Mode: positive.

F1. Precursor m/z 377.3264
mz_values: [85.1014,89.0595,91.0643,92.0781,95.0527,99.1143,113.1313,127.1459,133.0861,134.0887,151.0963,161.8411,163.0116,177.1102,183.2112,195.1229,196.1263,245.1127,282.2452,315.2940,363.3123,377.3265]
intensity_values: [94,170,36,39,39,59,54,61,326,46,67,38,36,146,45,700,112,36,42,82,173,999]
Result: C21H45O5+; most likely C21H44O5 as [M+H]+. No structure assigned. This scan alone may not settle the call. Retention 6.7 min.
Assigned peaks: 377.3265 precursor; 363.3123 C20H43O5+; 195.1229 C8H19O5+; 183.2112 C13H27+; 151.0963 C6H15O4+; 85.1014 C6H13+
Structure candidates for C21H44O5 [M+H]+, most likely first: 2-[2-[2-(2-tridecoxyethoxy)ethoxy]ethoxy]ethanol, CCCCCCCCCCCCCOCCOCCOCCOCCO 30%; 2-[2-[2-(2-tridecan-7-yloxyethoxy)ethoxy]ethoxy]ethanol, CCCCCCC(CCCCCC)OCCOCCOCCOCCO 5%; 2-[2-[2-(2-tridecan-6-yloxyethoxy)ethoxy]ethoxy]ethanol, CCCCCCCC(CCCCC)OCCOCCOCCOCCO 5%; 2-[2-[2-(2-tridecan-5-yloxyethoxy)ethoxy]ethoxy]ethanol, CCCCCCCCC(CCCC)OCCOCCOCCOCCO 4%; 1-[2-[2-[2-(2-hexoxyethoxy)ethoxy]ethoxy]ethoxy]heptane, CCCCCCCOCCOCCOCCOCCOCCCCCC 4%; none of these 52%

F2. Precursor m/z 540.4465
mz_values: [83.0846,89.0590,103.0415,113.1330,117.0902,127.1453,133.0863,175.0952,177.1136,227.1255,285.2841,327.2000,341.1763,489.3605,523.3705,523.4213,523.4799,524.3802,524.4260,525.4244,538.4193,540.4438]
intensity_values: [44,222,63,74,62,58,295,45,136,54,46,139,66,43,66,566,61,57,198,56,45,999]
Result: Tentatively CCCCCCCCCCCCCCOCCOCCOCCOCCOCCOCCOCCO or a related isomer (C28H58O8, [M+NH4]+). This scan alone may not settle the call. Retention 6.9 min.
Assigned peaks: 540.4438 precursor; 523.4213 C28H59O8+; 327.2000 C14H31O8+; 117.0902 C6H13O2+; 113.1330 C8H17+; 83.0846 C6H11+
Structure candidates for C28H58O8 [M+NH4]+, most likely first: CCCCCCCCCCCCCCOCCOCCOCCOCCOCCOCCOCCO 62%; none of these 38%

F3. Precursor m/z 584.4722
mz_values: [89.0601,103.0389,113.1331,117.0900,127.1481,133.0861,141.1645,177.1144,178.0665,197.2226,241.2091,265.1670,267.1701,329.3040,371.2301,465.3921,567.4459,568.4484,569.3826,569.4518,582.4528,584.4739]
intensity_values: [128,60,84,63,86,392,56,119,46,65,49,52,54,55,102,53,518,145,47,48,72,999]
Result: Tentative composition C30H66NO9+. Retention 6.9 min.
Assigned peaks: 584.4739 precursor; 567.4459 C30H63O9+; 465.3921 C29H53O4+; 177.1144 C11H15NO+•; 141.1645 C10H21+; 133.0861 C6H13O3+; 127.1481 C9H19+; 117.0900 C6H13O2+; 113.1331 C8H17+; 103.0389 C4H7O3+; 89.0601 C4H9O2+

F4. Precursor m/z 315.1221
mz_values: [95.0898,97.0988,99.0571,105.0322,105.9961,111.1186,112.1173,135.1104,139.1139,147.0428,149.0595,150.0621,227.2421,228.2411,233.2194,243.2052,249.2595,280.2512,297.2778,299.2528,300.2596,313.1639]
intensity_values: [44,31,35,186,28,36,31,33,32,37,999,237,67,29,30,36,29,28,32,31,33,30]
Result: C18H19O5+; most likely C18H18O5 as [M+H]+. No structure assigned. This scan alone may not settle the call. Retention 7.0 min.
Assigned peaks: 149.0595 C9H9O2+
Structure candidates for C18H18O5 [M+H]+, most likely first: Diethylene glycol dibenzoate, O=C(OCCOCCOC(=O)c1ccccc1)c1ccccc1 28%; none of these 72%

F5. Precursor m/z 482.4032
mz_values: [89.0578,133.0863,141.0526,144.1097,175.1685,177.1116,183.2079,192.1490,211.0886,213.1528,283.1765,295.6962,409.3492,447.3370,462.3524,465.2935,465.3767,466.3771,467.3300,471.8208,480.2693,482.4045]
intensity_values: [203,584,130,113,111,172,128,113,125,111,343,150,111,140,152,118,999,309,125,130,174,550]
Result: Precursor loses NH3 to 465.3767. Small ions: 133.0863 C6H13O3+. Commonly read as 133.0863 (polyethylene glycol unit), though other structures fit. No confident formula. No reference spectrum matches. Retention 7.2 min.

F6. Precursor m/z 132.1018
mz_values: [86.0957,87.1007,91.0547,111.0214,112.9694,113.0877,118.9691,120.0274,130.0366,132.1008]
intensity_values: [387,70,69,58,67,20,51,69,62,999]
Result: Ion formula C6H14NO2+; adduct and structure open. This scan alone may not settle the call. Retention 7.2 min.

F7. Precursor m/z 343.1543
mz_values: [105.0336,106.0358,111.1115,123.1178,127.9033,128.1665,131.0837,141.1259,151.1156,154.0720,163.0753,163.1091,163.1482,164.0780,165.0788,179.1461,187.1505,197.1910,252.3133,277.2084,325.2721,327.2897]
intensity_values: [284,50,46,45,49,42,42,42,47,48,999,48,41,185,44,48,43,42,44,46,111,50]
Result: Likely Di(propylene glycol) dibenzoate, CC(COCC(C)OC(=O)c1ccccc1)OC(=O)c1ccccc1 or a close isomer (C20H22O5, [M+H]+). Retention 7.3 min.
Assigned peaks: 163.1482 C12H19+; 163.0753 C10H11O2+; 123.1178 C9H15+; 105.0336 C7H5O+
Structure candidates for C20H22O5 [M+H]+, most likely first: Di(propylene glycol) dibenzoate, CC(COCC(C)OC(=O)c1ccccc1)OC(=O)c1ccccc1 43%; 2-(2-benzoyloxypropoxy)propyl benzoate, CC(COC(=O)c1ccccc1)OCC(C)OC(=O)c1ccccc1 7%; 3-(3-benzoyloxypropoxy)propyl benzoate, O=C(OCCCOCCCOC(=O)c1ccccc1)c1ccccc1 5%; none of these 45%

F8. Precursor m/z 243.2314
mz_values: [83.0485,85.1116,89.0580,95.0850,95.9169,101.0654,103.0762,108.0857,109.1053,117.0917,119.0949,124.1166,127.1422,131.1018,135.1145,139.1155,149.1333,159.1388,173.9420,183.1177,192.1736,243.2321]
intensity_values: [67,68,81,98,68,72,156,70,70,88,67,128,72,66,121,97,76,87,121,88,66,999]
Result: Tentative composition C15H31O2+. Retention 7.3 min.

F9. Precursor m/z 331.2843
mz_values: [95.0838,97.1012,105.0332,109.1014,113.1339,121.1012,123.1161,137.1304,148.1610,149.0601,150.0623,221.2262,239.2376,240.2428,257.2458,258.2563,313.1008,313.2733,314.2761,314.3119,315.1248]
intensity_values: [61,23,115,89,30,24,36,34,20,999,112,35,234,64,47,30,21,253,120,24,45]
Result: Ion formula C19H39O4+; adduct and structure open. Retention 7.3 min.

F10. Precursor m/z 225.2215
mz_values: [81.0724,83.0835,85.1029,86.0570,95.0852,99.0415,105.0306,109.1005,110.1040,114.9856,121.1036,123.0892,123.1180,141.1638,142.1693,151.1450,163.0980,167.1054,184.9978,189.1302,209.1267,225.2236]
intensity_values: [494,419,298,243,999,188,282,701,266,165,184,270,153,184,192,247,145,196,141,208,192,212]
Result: C15H29O+; most likely C15H28O as [M+H]+. No structure assigned. Much of the strong signal is not assigned to this ion. Retention 7.4 min.

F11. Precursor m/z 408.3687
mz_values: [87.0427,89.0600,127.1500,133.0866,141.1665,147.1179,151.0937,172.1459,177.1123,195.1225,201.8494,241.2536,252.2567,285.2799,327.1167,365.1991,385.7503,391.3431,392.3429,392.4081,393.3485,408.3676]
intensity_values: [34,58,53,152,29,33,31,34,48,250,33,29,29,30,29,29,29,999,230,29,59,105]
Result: Tentative composition C22H50NO5+. This scan alone may not settle the call. Retention 7.5 min.
Assigned peaks: 408.3676 precursor; 391.3431 C22H47O5+; 195.1225 C8H19O5+
Structure candidates for C22H46O5 [M+NH4]+, most likely first: 2-[2-[2-(2-tetradecoxyethoxy)ethoxy]ethoxy]ethanol, CCCCCCCCCCCCCCOCCOCCOCCOCCO 27%; none of these 73%

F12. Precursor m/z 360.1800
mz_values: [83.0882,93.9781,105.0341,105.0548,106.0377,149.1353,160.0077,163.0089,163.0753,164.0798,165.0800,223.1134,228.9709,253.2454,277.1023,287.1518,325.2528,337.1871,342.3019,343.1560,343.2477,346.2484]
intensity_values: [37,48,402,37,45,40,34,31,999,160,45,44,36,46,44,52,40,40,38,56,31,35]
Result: Ion formula C20H26NO5+; adduct and structure open. This scan alone may not settle the call. Retention 7.6 min.
Assigned peaks: 343.1560 C20H23O5+; 163.0753 C10H11O2+; 105.0341 C7H5O+

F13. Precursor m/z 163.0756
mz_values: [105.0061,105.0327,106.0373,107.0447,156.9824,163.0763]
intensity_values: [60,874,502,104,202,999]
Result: C10H11O2+; most likely C10H10O2 as [M+H]+. No structure assigned. Retention 7.6 min.
Assigned peaks: 163.0763 precursor; 105.0327 C7H5O+
Structure candidates for C10H10O2 [M+H]+, most likely first: 4-methyl-4-prop-2-ynoxycyclohexa-2,5-dien-1-one, C#CCOC1(C)C=CC(=O)C=C1 26%; 6-prop-2-ynoxycyclohexa-1,3-diene-1-carbaldehyde, C#CCOC1CC=CC=C1C=O 22%; Benzoylacetone, CC(=O)CC(=O)c1ccccc1 18%; Allyl benzoate, C=CCOC(=O)c1ccccc1 6%; none of these 28%

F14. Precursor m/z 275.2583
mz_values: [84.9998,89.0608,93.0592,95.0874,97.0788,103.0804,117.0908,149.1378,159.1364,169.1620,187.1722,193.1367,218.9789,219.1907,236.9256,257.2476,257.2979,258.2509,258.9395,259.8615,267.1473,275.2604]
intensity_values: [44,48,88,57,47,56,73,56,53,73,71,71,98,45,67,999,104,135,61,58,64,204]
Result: Tentative composition C16H35O3+. Retention 7.7 min.
Assigned peaks: 275.2604 precursor; 257.2476 C16H33O2+; 117.0908 C6H13O2+

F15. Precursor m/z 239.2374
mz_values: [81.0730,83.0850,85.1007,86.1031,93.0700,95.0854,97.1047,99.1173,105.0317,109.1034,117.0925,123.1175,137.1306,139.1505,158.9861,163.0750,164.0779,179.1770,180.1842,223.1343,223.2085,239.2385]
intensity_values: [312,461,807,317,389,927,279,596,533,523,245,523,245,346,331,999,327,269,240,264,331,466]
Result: Tentative composition C16H31O+. Much of the strong signal is not assigned to this ion. Retention 7.8 min.

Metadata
Organism or sample type: Homo sapiens
Mass spectrometer: maXis
Preparation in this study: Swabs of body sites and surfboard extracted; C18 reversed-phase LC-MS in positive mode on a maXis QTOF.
This injection: material: skin swab: Head; method: C18 reversed phase, positive mode, maXis
Study: Surferbiome Ireland
Tags: surfer, american gut
